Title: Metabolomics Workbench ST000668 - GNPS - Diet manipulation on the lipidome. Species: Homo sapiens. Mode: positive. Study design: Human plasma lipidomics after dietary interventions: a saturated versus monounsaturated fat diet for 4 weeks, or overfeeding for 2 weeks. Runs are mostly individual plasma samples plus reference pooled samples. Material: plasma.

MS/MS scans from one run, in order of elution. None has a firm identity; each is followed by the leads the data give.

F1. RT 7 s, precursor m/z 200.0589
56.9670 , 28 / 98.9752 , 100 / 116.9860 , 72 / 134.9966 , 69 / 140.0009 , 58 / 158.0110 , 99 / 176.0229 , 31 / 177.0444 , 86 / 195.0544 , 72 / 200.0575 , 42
Likely calcium adduct ion: CaC7H14NO3+. (p = 0.80)

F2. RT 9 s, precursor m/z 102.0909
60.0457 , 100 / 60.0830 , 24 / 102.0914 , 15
Best ion formula, uncertain: C5H12NO+.

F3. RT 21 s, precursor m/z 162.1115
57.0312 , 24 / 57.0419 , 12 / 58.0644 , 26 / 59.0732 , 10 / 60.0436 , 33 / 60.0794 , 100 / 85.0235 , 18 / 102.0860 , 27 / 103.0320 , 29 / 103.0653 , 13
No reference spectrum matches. Formula: undetermined. Small ions: 60.0436 C2H6NO+, 58.0644 C3H8N+.

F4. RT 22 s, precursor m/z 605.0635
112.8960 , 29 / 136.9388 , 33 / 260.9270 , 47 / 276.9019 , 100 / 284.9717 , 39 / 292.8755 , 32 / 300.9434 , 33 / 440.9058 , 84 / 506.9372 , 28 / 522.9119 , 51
Reads as inorganic or metal-containing ion. (p = 0.80)

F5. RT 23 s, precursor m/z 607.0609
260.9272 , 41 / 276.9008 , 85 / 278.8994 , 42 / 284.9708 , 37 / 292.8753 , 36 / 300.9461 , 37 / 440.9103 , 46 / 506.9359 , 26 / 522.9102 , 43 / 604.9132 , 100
Reads as inorganic or metal-containing ion. (p = 0.80)

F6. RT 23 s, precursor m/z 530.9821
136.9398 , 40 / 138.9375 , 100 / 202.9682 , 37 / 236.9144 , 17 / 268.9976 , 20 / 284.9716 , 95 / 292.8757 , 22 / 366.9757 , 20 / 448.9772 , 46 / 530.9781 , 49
Reads as inorganic or metal-containing ion. (p = 0.80)

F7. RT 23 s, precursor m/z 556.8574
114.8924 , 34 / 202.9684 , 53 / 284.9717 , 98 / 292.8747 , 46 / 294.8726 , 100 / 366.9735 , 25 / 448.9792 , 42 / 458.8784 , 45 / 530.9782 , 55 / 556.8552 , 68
Reads as inorganic or metal-containing ion. (p = 0.80)

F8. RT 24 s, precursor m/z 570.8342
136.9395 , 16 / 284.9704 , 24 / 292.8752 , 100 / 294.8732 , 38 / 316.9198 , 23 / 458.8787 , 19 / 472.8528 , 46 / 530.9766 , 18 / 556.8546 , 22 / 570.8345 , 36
Reads as inorganic or metal-containing ion. (p = 0.80)

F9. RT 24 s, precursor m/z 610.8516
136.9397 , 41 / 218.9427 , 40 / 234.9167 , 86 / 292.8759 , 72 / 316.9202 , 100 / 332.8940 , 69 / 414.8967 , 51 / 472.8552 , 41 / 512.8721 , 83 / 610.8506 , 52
Reads as inorganic or metal-containing ion. (p = 0.80)

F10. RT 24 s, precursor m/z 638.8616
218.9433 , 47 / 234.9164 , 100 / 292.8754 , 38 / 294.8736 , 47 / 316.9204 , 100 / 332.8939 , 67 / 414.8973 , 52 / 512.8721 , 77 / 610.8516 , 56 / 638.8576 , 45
Reads as inorganic or metal-containing ion. (p = 0.80)

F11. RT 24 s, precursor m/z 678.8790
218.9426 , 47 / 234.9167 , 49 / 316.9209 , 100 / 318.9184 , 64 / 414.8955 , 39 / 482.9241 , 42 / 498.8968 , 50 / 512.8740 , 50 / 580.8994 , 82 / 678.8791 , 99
Reads as inorganic or metal-containing ion. (p = 0.80)

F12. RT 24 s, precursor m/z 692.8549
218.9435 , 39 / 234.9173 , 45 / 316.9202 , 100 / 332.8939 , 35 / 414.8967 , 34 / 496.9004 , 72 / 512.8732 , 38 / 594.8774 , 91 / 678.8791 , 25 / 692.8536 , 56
Reads as inorganic or metal-containing ion. (p = 0.80)

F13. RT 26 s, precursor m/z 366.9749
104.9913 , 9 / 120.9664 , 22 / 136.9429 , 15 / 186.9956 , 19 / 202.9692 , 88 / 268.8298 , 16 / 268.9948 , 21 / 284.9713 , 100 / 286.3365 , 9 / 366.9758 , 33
Reads as inorganic or metal-containing ion. (p = 0.80)

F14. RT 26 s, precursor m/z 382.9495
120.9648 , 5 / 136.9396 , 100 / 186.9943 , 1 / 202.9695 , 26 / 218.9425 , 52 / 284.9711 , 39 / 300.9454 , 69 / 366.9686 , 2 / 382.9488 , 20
Reads as inorganic or metal-containing ion. (p = 0.80)

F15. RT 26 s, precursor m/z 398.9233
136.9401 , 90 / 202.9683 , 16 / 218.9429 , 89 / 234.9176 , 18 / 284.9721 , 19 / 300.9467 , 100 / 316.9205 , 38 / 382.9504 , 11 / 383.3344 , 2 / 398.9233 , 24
Reads as inorganic or metal-containing ion. (p = 0.80)

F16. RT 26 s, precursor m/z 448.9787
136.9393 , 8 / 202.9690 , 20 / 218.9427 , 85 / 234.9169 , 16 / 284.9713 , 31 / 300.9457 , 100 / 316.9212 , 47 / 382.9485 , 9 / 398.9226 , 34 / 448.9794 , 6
Reads as inorganic or metal-containing ion. (p = 0.80)

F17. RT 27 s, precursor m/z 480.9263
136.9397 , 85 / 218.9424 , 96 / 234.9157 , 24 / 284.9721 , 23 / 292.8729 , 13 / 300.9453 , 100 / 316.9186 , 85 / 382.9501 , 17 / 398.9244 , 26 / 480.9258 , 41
Reads as inorganic or metal-containing ion. (p = 0.80)

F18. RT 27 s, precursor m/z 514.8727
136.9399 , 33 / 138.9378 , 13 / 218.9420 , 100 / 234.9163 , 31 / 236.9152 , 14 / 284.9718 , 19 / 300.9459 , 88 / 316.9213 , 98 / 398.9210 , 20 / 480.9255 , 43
Reads as inorganic or metal-containing ion. (p = 0.80)

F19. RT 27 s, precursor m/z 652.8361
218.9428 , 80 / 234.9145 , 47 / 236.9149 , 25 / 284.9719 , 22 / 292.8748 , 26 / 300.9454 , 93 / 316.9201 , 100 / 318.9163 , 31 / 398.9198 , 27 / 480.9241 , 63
Reads as inorganic or metal-containing ion. (p = 0.80)

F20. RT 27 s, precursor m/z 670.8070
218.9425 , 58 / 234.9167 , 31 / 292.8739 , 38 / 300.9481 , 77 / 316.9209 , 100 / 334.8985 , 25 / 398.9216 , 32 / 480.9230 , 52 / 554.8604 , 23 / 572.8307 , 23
Reads as inorganic or metal-containing ion. This scan alone may not settle the call. (p = 0.73)

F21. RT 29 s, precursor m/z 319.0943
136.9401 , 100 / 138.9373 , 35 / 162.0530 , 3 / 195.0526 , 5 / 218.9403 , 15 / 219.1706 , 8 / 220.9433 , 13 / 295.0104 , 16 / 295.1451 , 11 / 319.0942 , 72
Best ion formula, uncertain: C20H15O4+. May be an in-source fragment. Some main peaks are unassigned, so the spectrum may be mixed.

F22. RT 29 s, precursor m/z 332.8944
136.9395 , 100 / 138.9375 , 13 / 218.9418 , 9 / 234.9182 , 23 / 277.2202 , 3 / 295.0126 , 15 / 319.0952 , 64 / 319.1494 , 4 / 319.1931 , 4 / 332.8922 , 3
Reads as inorganic or metal-containing ion. (p = 0.80)

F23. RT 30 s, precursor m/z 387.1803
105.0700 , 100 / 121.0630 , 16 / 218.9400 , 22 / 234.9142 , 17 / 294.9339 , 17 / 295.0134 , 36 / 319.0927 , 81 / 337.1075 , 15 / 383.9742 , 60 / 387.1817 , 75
C22H27O6+; most likely C22H26O6 as [M+H]+. No structure assigned. Some main peaks are unassigned, so the spectrum may be mixed.

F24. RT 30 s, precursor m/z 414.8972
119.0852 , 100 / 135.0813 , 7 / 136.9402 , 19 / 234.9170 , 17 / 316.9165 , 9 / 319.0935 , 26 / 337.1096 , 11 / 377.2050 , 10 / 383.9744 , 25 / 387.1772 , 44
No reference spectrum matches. Formula: undetermined. Small ions: 135.0813 C9H11O+, 119.0852 C9H11+.

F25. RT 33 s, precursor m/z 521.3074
267.1218 , 2 / 387.1798 , 17 / 404.2066 , 3 / 418.2212 , 1 / 439.1995 , 1 / 463.2660 , 28 C21H44KO8+ / 521.3086 , 100 C24H50KO9+ precursor
Likely PPG (8), CC(O)COC(C)COC(C)COC(C)COC(C)COC(C)COC(C)COC(C)CO or a close isomer (C24H50O9, [M+K]+). This scan alone may not settle the call. (p = 0.74).
Candidates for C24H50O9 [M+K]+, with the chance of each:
PPG (8), CC(O)COC(C)COC(C)COC(C)COC(C)COC(C)COC(C)COC(C)CO: 38%
OCCCOCCCOCCCOCCCOCCCOCCCOCCCOCCCO: 4%
other: 58%

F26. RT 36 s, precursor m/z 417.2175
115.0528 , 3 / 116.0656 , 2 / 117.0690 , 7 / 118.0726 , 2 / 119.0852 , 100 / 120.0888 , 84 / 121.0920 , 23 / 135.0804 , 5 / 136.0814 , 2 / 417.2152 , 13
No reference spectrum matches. Candidate ion formulas, none certain: C26H29N2O3+, score 0.49. Small ions: 119.0852 C9H11+, 117.0690 C9H9+.

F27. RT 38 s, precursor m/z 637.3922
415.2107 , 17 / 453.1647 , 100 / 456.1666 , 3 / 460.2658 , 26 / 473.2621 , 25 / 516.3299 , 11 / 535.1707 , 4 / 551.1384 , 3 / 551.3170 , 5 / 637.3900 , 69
Best ion formula, uncertain: C30H62KO11+. Another ion of the same compound would help confirm this. Some main peaks are unassigned, so the spectrum may be mixed.

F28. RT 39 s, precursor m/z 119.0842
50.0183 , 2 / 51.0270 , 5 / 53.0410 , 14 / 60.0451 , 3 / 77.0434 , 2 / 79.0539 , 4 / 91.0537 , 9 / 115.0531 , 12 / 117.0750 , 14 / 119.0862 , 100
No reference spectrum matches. Formula: undetermined. Precursor loses C2H4 to 91.0537. Small ions: 91.0537 C7H7+, 79.0539 C6H7+.

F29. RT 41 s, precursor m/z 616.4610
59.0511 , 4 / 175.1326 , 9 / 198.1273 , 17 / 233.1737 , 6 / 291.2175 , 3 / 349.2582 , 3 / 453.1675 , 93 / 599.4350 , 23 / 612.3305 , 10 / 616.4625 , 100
Best ion formula, uncertain: C30H66NO11+.

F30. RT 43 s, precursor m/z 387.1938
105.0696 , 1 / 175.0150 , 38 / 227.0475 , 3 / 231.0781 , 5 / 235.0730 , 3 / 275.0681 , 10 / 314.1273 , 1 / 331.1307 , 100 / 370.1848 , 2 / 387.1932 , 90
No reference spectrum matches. Candidate ion formulas, none certain: C19H32O6P+, score 0.12. Precursor loses C4H8 to 331.1307.

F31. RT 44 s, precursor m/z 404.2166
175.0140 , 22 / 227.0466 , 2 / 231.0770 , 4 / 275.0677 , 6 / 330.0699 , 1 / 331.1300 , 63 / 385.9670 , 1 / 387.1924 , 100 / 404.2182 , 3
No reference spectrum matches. Candidate ion formulas, none certain: C21H30N3O5+, score 0.62. If C21H30N3O5+: peaks explained: 387.1924 C21H27N2O5+, 331.1300 C17H19N2O5+, 275.0677 C13H11N2O5+, 231.0770 C12H11N2O3+.

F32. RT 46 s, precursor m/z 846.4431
119.0859 , 12 C9H11+ / 135.0805 , 3 / 281.1385 , 10 C15H21O5+ / 295.1175 , 2 / 397.2013 , 2 / 413.8867 , 2 / 415.2104 , 100 C24H31O6+ / 432.2376 , 49 C24H34NO6+ / 454.1712 , 3 / 846.4415 , 25 C48H64NO12+ precursor
Best ion formula, uncertain: C48H64NO12+. Another ion of the same compound would help confirm this. (p = 0.58)

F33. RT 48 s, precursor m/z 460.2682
119.0863 , 60 C9H11+ / 133.0649 , 2 / 135.0809 , 21 C9H11O+ / 281.1390 , 12 C15H21O5+ / 295.1178 , 2 / 313.1202 , 4 / 369.1829 , 5 / 397.2003 , 2 / 415.2127 , 100 C24H31O6+ / 460.2704 , 89 C26H38NO6+ precursor
Best ion formula, uncertain: C26H38NO6+. (p = 0.59)

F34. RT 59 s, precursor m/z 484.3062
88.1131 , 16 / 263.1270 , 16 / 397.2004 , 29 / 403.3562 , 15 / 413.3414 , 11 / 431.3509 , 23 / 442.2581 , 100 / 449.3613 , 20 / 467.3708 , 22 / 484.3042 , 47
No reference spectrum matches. Candidate ion formulas, none certain: C29H42NO5+, score 0.21. Precursor loses C3H6 to 442.2581.
